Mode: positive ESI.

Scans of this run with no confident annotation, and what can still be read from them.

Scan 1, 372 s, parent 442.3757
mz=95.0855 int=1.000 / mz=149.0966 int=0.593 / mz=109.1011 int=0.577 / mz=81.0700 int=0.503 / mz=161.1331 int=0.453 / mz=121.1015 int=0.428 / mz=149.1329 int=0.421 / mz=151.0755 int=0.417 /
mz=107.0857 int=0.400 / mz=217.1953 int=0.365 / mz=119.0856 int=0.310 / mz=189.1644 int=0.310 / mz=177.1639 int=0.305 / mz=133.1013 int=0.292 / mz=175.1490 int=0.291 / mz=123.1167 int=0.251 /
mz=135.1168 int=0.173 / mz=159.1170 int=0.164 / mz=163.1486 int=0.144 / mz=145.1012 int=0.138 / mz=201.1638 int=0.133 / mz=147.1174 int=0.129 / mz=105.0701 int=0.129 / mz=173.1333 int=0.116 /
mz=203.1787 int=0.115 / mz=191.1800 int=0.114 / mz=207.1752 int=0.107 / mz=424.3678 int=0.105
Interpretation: Tentative composition C30H49O2+. The selected precursor is its M+1 isotope peak. Confidence 0.85.

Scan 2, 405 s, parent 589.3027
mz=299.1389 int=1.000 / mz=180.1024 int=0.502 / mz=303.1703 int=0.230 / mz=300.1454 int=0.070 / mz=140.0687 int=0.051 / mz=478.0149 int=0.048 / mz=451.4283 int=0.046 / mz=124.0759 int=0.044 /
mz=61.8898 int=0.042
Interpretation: [M+H]+ of C33H40N4O6; a weak lead is C=CC1=C(C)C(Cc2[nH]c(Cc3[nH]c(C=C4NC(=O)C(C)=C4CC)c(C)c3CCC(=O)O)c(CCC(=O)O)c2C)NC1=O or something close to it. Likely class: Tetrapyrroles and derivatives. Confidence 0.51.
Assigned peaks: 124.0759: C7H10NO+; 180.1024: C10H14NO2+; 299.1389: C17H19N2O3+; 300.1454: C14H22NO6+; 303.1703: C17H23N2O3+

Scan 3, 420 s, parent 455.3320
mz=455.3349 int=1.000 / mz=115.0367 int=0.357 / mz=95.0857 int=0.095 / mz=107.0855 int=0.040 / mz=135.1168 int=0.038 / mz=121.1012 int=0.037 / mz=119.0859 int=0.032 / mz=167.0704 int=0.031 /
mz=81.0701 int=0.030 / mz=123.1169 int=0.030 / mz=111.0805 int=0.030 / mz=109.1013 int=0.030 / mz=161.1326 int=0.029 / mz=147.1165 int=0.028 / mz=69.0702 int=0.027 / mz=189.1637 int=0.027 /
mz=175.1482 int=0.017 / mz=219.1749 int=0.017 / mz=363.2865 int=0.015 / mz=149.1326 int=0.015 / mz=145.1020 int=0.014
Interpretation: Tentative composition C24H48NaO6+. Confidence 0.70.
Assigned peaks: 69.0702: C5H9+; 81.0701: C6H9+; 95.0857: C7H11+; 107.0855: C8H11+; 109.1013: C8H13+; 111.0805: C7H11O+; 115.0367: C3H8NaO3+; 119.0859: C9H11+; 121.1012: C9H13+; 123.1169: C9H15+; 135.1168: C10H15+; 145.1020: C11H13+; 147.1165: C11H15+; 149.1326: C11H17+; 161.1326: C12H17+; 167.0704: C9H11O3+; 175.1482: C13H19+; 189.1637: C14H21+; 219.1749: C15H23O+; 363.2865: C21H40NaO3+ loss of C3H8O3; 455.3349: C24H48NaO6+ precursor

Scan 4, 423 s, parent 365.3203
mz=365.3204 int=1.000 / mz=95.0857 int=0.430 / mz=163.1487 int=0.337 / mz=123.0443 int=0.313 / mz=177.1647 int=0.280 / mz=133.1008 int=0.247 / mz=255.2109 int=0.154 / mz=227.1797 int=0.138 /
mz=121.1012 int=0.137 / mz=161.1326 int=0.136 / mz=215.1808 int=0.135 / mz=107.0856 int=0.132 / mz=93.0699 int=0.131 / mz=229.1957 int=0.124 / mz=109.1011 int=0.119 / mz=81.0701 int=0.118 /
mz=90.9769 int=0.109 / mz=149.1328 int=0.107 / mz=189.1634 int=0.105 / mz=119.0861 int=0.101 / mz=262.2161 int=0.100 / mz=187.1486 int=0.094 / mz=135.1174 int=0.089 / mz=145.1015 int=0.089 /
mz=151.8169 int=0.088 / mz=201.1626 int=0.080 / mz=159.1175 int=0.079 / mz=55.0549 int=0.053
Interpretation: Tentative composition C27H41+. Confidence 0.53.
Structure candidates for C27H40 [M+H]+, most likely first: CCC=C=C(C)C1CCC2C3CC=C4CC=C(C)CCC4(C)C3CCC12C (5%); C=C(C)C=CC=C(C)C1=CCC2C3CCC4CCCCC4(C)C3CCC12C (5%); none of these (90%)
Assigned peaks: 55.0549: C4H7+; 81.0701: C6H9+; 93.0699: C7H9+; 95.0857: C7H11+; 107.0856: C8H11+; 109.1011: C8H13+; 119.0861: C9H11+; 121.1012: C9H13+; 133.1008: C10H13+; 135.1174: C10H15+; 145.1015: C11H13+; 149.1328: C11H17+; 159.1175: C12H15+; 161.1326: C12H17+; 163.1487: C12H19+; 177.1647: C13H21+; 187.1486: C14H19+; 189.1634: C14H21+; 227.1797: C17H23+; 229.1957: C17H25+; 255.2109: C19H27+; 365.3204: C27H41+ precursor

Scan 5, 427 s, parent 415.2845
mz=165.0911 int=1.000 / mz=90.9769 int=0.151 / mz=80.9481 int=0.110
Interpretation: Tentatively 11'-Carboxy-alpha-tocotrienol, CC(=CCCC1(C)CCc2c(C)c(O)c(C)c(C)c2O1)CCC=C(C)CCC(=O)O (C26H38O4, [M+H]+). Likely class: Prenol lipids. Confidence 0.51.
Structure candidates for C26H38O4 [M+H]+, most likely first: 11'-Carboxy-alpha-tocotrienol, CC(=CCCC1(C)CCc2c(C)c(O)c(C)c(C)c2O1)CCC=C(C)CCC(=O)O (51%); none of these (49%)
Assigned peaks: 165.0911: C10H13O2+
